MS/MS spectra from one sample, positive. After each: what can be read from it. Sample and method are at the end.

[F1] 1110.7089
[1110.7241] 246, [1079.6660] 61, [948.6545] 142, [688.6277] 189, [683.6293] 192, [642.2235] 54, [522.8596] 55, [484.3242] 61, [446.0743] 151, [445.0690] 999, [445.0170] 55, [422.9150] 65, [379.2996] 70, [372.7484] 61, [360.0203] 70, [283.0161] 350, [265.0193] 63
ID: Tentative composition C54H106NNaO18P+. RT = 444 s

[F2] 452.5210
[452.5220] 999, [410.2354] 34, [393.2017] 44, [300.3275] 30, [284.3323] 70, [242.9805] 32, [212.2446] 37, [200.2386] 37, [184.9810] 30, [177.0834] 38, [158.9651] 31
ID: Tentative composition C31H66N+. A better scan would help confirm this. RT = 478 s

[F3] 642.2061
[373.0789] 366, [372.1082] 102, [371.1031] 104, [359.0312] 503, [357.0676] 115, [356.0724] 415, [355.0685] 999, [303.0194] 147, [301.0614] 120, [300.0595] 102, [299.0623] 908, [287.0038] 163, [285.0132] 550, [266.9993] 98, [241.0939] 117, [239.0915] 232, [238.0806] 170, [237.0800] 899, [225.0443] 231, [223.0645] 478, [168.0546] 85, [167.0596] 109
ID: Likely siloxane background ion. (p = 0.95). RT = 532 s

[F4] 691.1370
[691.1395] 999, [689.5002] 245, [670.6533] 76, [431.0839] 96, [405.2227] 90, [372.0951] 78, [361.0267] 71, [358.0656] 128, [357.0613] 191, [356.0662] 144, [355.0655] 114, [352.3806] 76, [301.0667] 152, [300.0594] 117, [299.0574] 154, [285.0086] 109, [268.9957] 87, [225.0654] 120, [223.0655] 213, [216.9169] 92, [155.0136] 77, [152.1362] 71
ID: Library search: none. No formula scored well. RT = 558 s

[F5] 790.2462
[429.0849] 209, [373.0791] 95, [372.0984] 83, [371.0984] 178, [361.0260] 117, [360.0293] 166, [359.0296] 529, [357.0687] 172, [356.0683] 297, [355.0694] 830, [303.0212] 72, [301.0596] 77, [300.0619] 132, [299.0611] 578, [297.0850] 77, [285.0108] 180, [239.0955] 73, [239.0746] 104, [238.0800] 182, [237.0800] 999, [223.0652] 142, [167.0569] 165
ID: Likely siloxane background ion. (p = 0.95). RT = 585 s

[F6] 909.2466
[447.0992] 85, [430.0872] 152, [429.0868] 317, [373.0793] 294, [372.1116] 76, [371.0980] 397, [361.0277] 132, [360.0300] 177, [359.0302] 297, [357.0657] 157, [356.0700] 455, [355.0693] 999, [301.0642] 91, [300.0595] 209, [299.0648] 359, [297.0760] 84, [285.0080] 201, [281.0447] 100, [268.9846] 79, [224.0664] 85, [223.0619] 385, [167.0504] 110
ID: Likely siloxane background ion. (p = 0.95). RT = 657 s

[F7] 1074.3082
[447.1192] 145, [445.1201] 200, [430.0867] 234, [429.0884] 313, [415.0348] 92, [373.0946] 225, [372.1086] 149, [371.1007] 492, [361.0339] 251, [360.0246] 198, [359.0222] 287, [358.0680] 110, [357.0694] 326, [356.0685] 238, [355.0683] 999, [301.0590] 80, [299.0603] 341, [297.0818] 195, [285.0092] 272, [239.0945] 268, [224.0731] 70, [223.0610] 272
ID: Likely siloxane background ion. A better scan would help confirm this. (p = 0.93). RT = 666 s

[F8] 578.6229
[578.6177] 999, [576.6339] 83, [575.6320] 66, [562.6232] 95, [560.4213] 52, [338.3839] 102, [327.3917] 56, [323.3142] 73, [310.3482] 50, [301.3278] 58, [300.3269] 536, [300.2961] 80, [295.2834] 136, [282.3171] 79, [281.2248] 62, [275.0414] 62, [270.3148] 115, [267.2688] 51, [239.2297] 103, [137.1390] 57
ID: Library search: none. Formula candidates: C39H80NO+ (score 0.17, explains 32%). RT = 687 s

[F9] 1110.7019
[948.6456] 79, [744.3194] 68 (C29H56NNaO17P+), [688.6155] 81, [685.6500] 91, [684.6383] 87, [683.6297] 108, [666.6379] 69, [644.0116] 56, [567.3162] 59, [520.8379] 59, [446.0829] 164, [445.0748] 999, [430.9169] 79, [370.2172] 65, [332.1658] 81 (C22H22NO2+), [285.0210] 62, [283.0160] 402, [242.9314] 61, [226.9520] 381, [218.9180] 76 (CO11P+), [216.9261] 99, [158.9641] 228
ID: Tentative composition C54H106NNaO18P+. Likely class: Sphingolipids. This ion alone may not settle the call. (p = 0.71). RT = 739 s

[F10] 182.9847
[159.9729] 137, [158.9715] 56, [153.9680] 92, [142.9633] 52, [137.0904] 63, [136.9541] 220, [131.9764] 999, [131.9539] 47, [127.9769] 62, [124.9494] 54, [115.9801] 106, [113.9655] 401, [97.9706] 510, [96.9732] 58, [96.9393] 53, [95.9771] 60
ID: Likely inorganic or metal-containing ion. (p = 0.80). RT = 775 s

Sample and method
Acquired on: maXis
Run details: method: C18 reversed phase, ESI positive, maXis Q-TOF; run type: blank
Study: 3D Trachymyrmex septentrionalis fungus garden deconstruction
